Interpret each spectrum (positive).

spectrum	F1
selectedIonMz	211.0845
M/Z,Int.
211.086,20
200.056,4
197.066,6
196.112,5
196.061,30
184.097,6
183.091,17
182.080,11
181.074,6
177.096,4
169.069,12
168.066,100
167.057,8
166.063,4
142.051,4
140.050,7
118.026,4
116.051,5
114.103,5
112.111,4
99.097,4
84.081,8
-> Best ion formula, uncertain: C13H11N2O+. A better scan would help confirm this. Much of the strong signal is not assigned to this ion. tR 0.3 min.

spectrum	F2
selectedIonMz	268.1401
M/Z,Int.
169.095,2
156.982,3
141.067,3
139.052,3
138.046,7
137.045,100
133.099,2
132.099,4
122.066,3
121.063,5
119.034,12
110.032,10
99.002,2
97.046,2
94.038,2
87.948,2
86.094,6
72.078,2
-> Not annotated. tR 0.5 min.

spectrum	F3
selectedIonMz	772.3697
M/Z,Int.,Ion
772.378,36,C33H54N7O14+ precursor
766.019,12,
711.210,11,
682.258,14,
625.322,12,
620.062,12,
560.847,14,
369.194,17,
368.169,13,
359.203,20,
358.196,100,
318.120,12,
287.152,15,C20H19N2+
286.142,12,
237.127,13,C17H17O+
211.143,25,C11H19N2O2+
208.120,11,
194.056,13,C8H8N3O3+
187.073,13,C8H7N6+
183.151,20,
165.097,12,C4H13N4O3+
138.051,14,
-> Ion C33H54N7O14+, likely [M+H]+ of C33H53N7O14; structure open. Class: Polypeptides. A better scan would help confirm this. tR 3.2 min.

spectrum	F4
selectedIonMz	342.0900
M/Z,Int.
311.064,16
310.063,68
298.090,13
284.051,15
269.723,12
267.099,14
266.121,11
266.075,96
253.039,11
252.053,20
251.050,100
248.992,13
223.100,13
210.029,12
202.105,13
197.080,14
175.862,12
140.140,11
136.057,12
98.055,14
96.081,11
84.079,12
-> Mass differences fit CH4O to 310.063. Small ions: 96.081 C6H10N+. tR 3.3 min.

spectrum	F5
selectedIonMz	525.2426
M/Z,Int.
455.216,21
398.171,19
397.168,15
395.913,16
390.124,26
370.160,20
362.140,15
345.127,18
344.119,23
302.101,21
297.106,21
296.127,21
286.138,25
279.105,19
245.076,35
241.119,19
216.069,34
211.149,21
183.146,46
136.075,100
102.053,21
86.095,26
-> Small ions: 86.095 C5H12N+. Possible markers: 86.095 (leucine or isoleucine immonium). tR 3.6 min.

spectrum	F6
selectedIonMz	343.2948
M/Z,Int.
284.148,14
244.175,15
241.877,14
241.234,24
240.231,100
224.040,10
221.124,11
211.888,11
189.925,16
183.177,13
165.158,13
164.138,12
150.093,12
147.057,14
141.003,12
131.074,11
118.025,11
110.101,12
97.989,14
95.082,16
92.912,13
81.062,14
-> Best ion formula, uncertain: C19H39N2O3+. Much of the strong signal is not assigned to this ion. tR 5.5 min.

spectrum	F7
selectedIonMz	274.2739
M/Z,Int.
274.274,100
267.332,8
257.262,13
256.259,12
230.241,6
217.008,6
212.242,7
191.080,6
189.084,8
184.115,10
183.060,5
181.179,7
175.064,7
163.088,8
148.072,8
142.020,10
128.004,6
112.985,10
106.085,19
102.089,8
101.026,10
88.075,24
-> Ion formula C16H36NO2+; adduct and structure open. tR 5.6 min.

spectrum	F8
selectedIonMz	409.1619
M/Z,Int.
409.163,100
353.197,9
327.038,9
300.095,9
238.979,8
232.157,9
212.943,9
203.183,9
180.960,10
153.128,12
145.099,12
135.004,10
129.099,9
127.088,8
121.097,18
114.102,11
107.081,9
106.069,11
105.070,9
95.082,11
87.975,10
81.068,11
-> Best ion formula, uncertain: C22H26NaO6+. tR 5.6 min.

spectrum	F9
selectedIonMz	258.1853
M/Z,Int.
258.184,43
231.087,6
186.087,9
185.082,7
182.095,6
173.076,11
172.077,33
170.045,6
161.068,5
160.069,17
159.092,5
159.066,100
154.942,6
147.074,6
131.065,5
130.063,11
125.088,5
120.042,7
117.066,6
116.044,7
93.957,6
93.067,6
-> Ion C17H24NO+, likely [M+H]+ of C17H23NO; structure open. A better scan would help confirm this. tR 5.9 min.
Ranked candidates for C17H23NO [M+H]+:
0.09 2-n-octyl-4-hydroxyquinoline, CCCCCCCCc1cc(=O)c2ccccc2[nH]1
0.03 2-(4-methylheptyl)-1H-quinolin-4-one, CCCC(C)CCCc1cc(=O)c2ccccc2[nH]1
0.03 2-(5-methylheptyl)-1H-quinolin-4-one, CCC(C)CCCCc1cc(=O)c2ccccc2[nH]1
0.85 not listed

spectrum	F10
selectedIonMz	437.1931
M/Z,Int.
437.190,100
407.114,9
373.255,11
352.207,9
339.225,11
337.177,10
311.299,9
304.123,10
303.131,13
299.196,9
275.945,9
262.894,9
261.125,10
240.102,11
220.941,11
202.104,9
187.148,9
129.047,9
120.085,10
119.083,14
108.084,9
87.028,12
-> Best ion formula, uncertain: C24H30NaO6+. A better scan would help confirm this. tR 6.0 min.

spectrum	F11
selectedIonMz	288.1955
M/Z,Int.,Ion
288.195,70,C18H26NO2+ precursor
214.127,12,
188.069,10,C11H10NO2+
187.100,9,
187.081,12,
186.092,40,C12H12NO+
182.103,10,
173.078,27,
172.076,48,C11H10NO+
162.053,21,C9H8NO2+
160.073,16,
159.112,10,
159.066,100,
158.058,27,C10H8NO+
144.065,18,
144.042,10,
130.062,33,
120.042,11,
119.983,11,
115.040,10,
112.935,10,
103.052,9,
-> Best ion formula, uncertain: C18H26NO2+. A better scan would help confirm this. tR 6.3 min.

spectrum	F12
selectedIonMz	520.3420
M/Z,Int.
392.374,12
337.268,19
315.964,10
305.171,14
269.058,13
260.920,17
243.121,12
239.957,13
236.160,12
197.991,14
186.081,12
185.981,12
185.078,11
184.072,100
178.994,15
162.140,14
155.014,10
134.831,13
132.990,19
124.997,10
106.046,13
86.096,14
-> Best ion formula, uncertain: C26H51NO7P+. A better scan would help confirm this. tR 6.4 min.

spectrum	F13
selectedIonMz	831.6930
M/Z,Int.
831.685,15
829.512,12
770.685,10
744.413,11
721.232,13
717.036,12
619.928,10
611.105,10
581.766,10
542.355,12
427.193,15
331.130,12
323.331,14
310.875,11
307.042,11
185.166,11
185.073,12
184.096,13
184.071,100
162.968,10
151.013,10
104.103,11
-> A weak lead: SM 42:0;O4, C47H97N2O8P, [M+H-H2O]+. tR 6.5 min.

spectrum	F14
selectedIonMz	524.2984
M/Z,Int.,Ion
408.238,12,C22H34NO6+
390.997,12,
353.285,21,
352.285,20,C21H38NO3+
341.294,31,
340.288,69,
339.289,100,C21H39O3+
326.258,14,
225.097,13,
205.193,15,C15H25+
194.996,14,
173.020,21,C3H10O6P+
165.162,15,C12H21+
155.003,22,
135.118,14,C10H15+
125.101,14,
122.102,15,
121.102,17,C9H13+
109.098,13,
98.983,16,H4O4P+
97.100,19,C7H13+
88.039,20,C3H6NO2+
-> A weak lead: LPS 18:1, C24H46NO9P, [M+H]+. tR 6.8 min.

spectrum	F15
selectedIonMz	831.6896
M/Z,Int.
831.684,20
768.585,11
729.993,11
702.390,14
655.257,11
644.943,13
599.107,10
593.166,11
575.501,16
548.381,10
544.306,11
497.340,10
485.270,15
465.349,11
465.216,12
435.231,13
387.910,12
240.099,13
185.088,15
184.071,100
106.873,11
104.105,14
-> Ion formula C47H96N2O7P+; adduct and structure open. A better scan would help confirm this. tR 6.8 min.

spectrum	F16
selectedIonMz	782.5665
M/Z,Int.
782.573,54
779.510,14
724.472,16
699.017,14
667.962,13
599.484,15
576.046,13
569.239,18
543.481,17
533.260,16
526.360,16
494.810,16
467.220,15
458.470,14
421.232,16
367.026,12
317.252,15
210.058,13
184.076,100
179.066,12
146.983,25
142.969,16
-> A weak lead: PC 36:4, C44H80NO8P, [M+H]+. tR 7.1 min.

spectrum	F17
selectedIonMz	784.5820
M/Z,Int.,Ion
782.572,16,
642.351,9,
627.525,10,
565.986,8,
559.037,9,
542.402,8,
527.310,9,C28H48O7P+
434.821,11,
421.233,8,
392.906,9,
366.965,8,
317.219,9,
293.152,10,
233.028,9,
204.222,10,
199.146,9,C15H19+
194.996,10,
185.074,15,
184.072,100,
146.982,23,
124.997,8,
105.017,11,C3H5O4+
-> Ion C44H83NO8P+, likely [M+H]+ of C44H82NO8P; structure open. Class: Glycerophospholipids. tR 7.1 min.

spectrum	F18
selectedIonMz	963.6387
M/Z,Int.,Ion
730.358,4,
586.253,4,
484.329,11,
483.325,17,
482.925,4,
482.323,100,
478.002,4,
465.315,8,
464.314,25,
342.311,7,
341.303,26,C21H41O3+
310.325,4,
301.150,4,
297.058,5,
204.088,4,C8H14NO5+
184.072,6,
177.114,5,
175.132,4,
156.025,4,
155.014,4,
117.087,4,
45.001,5,
-> Best ion formula, uncertain: C46H97N2O14P2+. A better scan would help confirm this. tR 7.3 min.

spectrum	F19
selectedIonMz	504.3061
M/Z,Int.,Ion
504.304,14,C23H48NNaO7P+ precursor
462.266,32,
461.264,100,C21H43NaO7P+ (C2H5N lost)
444.250,8,C20H40NNaO6P+ (C3H8O lost)
443.255,25,C21H41NaO6P+ (C2H7NO lost)
381.300,16,
377.249,8,
343.318,8,C21H43O3+
342.314,8,
341.302,61,C21H41O3+
320.144,8,
296.959,7,
234.898,7,
218.052,9,
195.004,22,
176.990,11,
164.003,10,
162.051,8,
145.997,11,C2H6NNaO3P+
129.072,9,
124.087,7,
120.964,21,
-> A weak lead: LPE 18:0, C23H48NO7P, [M+Na]+. tR 7.4 min.

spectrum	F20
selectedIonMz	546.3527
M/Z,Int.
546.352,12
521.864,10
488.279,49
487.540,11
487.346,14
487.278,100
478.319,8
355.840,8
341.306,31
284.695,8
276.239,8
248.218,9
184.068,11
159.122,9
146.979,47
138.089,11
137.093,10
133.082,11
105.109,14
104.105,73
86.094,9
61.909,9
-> A weak lead: LPC 18:0, C26H54NO7P, [M+Na]+. tR 7.4 min.

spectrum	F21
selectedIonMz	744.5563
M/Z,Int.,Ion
666.498,12,
606.656,13,
606.544,15,C38H72NO4+
605.548,22,C39H73O4+
604.530,37,C38H70NO4+
603.531,46,C39H71O4+
601.520,19,C39H69O4+
437.327,11,C26H45O5+
437.045,12,
402.084,12,
340.287,13,
248.804,12,
204.085,13,C8H14NO5+
188.102,12,
184.073,100,
173.128,13,
133.089,17,
120.851,11,
110.063,12,
95.084,12,C7H11+
89.060,17,
86.055,12,
-> Best ion formula, uncertain: C41H79NO8P+. tR 7.6 min.

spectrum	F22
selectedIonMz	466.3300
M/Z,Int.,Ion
448.355,8,
416.201,8,
393.288,9,
345.235,12,
314.329,9,
313.334,17,
312.367,8,
312.325,24,C20H42NO+
295.319,44,
294.315,100,C20H40N+
253.273,8,
235.763,10,
228.741,8,
227.181,8,
184.075,9,
167.124,8,
163.052,8,
155.028,8,
145.097,9,
98.993,8,
98.095,13,C6H12N+
95.082,9,
-> A weak lead: LPE O-18:1, C23H48NO6P, [M+H]+. tR 7.6 min.

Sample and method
Study organism: Homo sapiens
Acquired on: maXis
Preparation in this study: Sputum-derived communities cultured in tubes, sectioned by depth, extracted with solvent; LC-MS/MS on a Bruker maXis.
Run details: material: sputum culture section
Study: 3D WinCF Tubes
MassIVE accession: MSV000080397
